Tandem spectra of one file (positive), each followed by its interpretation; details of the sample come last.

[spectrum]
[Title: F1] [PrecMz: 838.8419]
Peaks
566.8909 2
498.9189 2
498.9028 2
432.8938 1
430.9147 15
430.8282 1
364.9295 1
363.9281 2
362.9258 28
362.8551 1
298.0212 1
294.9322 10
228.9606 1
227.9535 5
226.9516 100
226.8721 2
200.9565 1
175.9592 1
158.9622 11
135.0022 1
Likely salt cluster ion: C12H8O20F6Na11+. Estimated probability 0.89. RT = 11.3 min

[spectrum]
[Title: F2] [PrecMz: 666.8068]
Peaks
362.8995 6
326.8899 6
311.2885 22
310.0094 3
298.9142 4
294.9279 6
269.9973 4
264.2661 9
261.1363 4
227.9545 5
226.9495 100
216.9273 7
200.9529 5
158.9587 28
Reads as inorganic or metal-containing ion. Estimated probability 0.80. RT = 10.9 min

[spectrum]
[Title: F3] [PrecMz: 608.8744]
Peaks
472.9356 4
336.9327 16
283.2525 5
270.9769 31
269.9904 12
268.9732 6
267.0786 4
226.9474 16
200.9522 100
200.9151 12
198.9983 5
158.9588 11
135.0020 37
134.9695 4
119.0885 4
Reads as inorganic or metal-containing ion. Estimated probability 0.80. RT = 11.4 min

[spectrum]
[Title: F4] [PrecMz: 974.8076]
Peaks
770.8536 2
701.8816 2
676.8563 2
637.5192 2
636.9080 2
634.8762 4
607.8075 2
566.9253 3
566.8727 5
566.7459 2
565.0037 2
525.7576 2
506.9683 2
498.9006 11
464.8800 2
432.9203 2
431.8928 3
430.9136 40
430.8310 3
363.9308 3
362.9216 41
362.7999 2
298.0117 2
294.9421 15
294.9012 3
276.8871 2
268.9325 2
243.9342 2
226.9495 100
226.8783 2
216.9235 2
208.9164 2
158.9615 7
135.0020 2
Tentative composition C63H108NO6+. A better scan would help confirm this. Some main peaks are unassigned, so the spectrum may be mixed. RT = 11.1 min

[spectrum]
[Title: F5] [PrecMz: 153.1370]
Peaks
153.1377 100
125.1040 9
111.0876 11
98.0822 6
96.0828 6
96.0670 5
Tentative composition C9H17N2+. A better scan would help confirm this. RT = 11.2 min

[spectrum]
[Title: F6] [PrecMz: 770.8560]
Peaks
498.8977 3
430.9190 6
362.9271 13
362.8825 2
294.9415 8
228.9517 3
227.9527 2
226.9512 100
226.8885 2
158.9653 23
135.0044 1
Likely salt cluster ion: C11H7O18F6Na10+. Estimated probability 0.90. RT = 11.3 min

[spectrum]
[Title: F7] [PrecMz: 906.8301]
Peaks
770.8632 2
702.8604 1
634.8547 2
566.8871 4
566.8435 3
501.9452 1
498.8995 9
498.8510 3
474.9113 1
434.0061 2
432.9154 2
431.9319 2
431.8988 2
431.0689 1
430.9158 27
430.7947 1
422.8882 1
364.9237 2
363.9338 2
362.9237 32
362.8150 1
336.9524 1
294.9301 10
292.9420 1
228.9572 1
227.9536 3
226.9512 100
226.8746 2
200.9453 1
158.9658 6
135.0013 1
Likely salt cluster ion: C13H13O26Na14+. Estimated probability 0.90. RT = 11.1 min

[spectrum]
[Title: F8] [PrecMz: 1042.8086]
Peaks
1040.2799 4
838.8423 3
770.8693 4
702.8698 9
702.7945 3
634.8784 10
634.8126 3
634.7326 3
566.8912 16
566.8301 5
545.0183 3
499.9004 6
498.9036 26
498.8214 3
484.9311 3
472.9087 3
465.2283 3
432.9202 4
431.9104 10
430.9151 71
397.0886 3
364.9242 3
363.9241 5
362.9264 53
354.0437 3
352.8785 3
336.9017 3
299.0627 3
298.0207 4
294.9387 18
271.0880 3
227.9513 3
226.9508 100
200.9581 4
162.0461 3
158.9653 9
Likely salt cluster ion: C15H11O26F6Na14+. Estimated probability 0.94. RT = 11.4 min

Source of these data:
Source given for the study: animalia
Acquired on: maXis
Preparation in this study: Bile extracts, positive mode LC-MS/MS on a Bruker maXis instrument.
Material: bile
Method: positive mode LC-MS/MS, maXis
Dataset: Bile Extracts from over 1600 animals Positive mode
Tags: Bile Acids, Animals, Bile Salts
